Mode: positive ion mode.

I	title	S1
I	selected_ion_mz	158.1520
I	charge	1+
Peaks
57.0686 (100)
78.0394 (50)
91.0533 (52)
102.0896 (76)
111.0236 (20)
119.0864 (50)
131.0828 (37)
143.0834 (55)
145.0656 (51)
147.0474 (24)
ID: Composition C9H20NO+; not identified further. This scan alone may not settle the call. Much of the strong signal is not assigned to this ion. Retention time: 26.6 min.

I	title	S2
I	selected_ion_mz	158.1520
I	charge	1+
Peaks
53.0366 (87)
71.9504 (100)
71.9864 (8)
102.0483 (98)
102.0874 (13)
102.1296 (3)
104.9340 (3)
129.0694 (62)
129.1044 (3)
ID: Tentative composition C9H20NO+. This scan alone may not settle the call. Much of the strong signal is not assigned to this ion. Retention time: 26.5 min.

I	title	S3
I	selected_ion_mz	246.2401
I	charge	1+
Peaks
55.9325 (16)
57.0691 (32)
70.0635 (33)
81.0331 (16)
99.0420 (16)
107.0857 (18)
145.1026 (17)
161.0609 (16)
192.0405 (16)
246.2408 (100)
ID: Tentative composition C14H32NO2+. This scan alone may not settle the call. Retention time: 26.2 min.

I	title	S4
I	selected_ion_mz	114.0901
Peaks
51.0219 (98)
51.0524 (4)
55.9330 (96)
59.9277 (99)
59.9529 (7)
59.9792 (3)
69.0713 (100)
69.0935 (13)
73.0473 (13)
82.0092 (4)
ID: Tentative composition C6H12NO+. Much of the strong signal is not assigned to this ion. Retention time: 26.3 min.

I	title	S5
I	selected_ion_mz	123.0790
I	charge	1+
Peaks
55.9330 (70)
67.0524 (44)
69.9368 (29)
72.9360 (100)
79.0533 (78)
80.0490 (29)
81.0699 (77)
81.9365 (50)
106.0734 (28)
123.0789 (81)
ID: Tentative composition C8H11O+. Much of the strong signal is not assigned to this ion. Retention time: 26.4 min.

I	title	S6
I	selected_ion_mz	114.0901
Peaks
56.9636 (20)
57.0324 (20) (C3H5O+ (loss of C3H7N))
58.0285 (20) (C2H4NO+ (loss of C4H8))
69.0691 (100) (C5H9+ (loss of CH3NO))
69.9326 (21)
72.9350 (21)
79.0504 (21)
97.0631 (40) (C6H9O+ (loss of NH3))
112.0756 (21)
114.0901 (53) (C6H12NO+ (precursor))
ID: Ion C6H12NO+, likely [M+H]+ of C6H11NO; structure open. Confidence 0.90. Retention time: 26.5 min.
Candidates for C6H11NO [M+H]+, with the chance of each: Caprolactam, OC1=NCCCCC1, p=0.17 | 2-amino-3-methylcyclopentan-1-one, CC1CCC(=O)C1N, p=0.05 | 3-methylpent-3-enamide, CC=C(C)CC(N)=O, p=0.04 | none of these, p=0.74

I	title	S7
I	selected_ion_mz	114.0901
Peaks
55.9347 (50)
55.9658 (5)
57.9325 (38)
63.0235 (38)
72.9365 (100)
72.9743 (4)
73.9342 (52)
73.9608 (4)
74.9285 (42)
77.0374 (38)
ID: Composition C6H12NO+; not identified further. This scan alone may not settle the call. Much of the strong signal is not assigned to this ion. Retention time: 26.5 min.

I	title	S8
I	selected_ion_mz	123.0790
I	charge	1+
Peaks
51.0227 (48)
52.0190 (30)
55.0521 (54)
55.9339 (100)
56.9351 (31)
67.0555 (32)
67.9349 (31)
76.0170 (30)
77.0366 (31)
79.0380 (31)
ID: Tentative composition C8H11O+. This scan alone may not settle the call. Much of the strong signal is not assigned to this ion. Retention time: 26.6 min.

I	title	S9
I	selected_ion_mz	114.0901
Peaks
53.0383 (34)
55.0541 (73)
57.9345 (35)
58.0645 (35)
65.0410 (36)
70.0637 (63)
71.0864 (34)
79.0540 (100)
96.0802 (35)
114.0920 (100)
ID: Losses from the precursor: H2O to 96.0802, H2O + NH3 to 79.0540. Ranked ion formulas (unconfirmed): C6H12NO+ 0.91. Assuming C6H12NO+: assigned ions: 96.0802 C6H10N+, 79.0540 C6H7+, 70.0637 C4H8N+, 58.0645 C3H8N+, 55.0541 C4H7+, 53.0383 C4H5+. Retention time: 26.5 min.

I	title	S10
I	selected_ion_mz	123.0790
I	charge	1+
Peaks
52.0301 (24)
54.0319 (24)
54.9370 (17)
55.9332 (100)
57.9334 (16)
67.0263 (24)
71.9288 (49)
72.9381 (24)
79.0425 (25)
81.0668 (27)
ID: Tentative composition C8H11O+. This scan alone may not settle the call. Much of the strong signal is not assigned to this ion. Retention time: 26.4 min.

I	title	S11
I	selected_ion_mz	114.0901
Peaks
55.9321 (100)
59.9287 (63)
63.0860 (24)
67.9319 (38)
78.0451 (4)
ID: Tentative composition C6H12NO+. This scan alone may not settle the call. Much of the strong signal is not assigned to this ion. Retention time: 26.5 min.

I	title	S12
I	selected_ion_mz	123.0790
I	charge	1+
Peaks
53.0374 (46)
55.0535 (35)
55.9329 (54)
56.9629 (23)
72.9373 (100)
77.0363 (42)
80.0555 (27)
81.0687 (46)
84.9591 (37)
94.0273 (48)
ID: Tentative composition C8H11O+. Much of the strong signal is not assigned to this ion. Retention time: 26.2 min.

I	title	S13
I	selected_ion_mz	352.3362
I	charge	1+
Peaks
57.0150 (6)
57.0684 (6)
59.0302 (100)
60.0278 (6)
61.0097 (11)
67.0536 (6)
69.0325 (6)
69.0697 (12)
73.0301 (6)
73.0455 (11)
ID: Fragments with one fitting formula: 69.0697 C5H9+, 67.0536 C5H7+, 57.0684 C4H9+. Retention time: 26.4 min.

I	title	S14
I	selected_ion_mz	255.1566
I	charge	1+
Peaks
57.0700 (100) (C4H9+ (loss of C10H14O4))
70.9565 (31)
79.0534 (57) (C6H7+ (loss of C8H16O4))
83.0848 (31) (C6H11+ (loss of C8H12O4))
91.0518 (35)
95.0834 (49)
109.1013 (30) (C8H13+ (loss of C6H10O4))
136.9300 (31)
173.1310 (33) (C13H17+ (loss of CH6O4))
185.0775 (30)
ID: Ion C14H23O4+, likely [M+H]+ of C14H22O4; structure open. This scan alone may not settle the call. Confidence 0.85. Retention time: 26.4 min.

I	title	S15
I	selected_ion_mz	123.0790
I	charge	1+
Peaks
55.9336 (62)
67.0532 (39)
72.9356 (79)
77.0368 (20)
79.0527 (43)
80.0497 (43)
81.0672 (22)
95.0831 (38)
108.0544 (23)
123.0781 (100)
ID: Tentative composition C8H11O+. This scan alone may not settle the call. Much of the strong signal is not assigned to this ion. Retention time: 26.5 min.

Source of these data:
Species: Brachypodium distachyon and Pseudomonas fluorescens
Instrument: 6520 Quadrupole Time-of-Flight LC/MS
Sample: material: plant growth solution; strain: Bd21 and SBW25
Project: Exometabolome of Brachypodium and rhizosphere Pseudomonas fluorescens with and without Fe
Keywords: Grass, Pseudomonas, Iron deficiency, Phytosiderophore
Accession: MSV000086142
